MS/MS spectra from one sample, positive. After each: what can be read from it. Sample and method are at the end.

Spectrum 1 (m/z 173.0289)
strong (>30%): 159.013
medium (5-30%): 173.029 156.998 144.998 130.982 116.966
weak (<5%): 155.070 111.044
Precursor loses C2H4 to 144.998, C3H6 to 130.982. Eluted at 20.6 min.

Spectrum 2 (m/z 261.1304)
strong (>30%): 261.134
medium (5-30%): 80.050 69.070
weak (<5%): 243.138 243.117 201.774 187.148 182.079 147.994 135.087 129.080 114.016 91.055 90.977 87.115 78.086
By mass alone: 91.055 C7H7+, 80.050 C5H6N+, 69.070 C5H9+. Eluted at 20.6 min.

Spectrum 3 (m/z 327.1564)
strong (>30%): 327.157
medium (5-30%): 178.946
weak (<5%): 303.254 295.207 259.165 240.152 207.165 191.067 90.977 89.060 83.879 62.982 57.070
Ion formula probably C18H24NaO4+. A better scan would help confirm this. Eluted at 20.6 min.

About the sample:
Instrument: Q Exactive HF
Run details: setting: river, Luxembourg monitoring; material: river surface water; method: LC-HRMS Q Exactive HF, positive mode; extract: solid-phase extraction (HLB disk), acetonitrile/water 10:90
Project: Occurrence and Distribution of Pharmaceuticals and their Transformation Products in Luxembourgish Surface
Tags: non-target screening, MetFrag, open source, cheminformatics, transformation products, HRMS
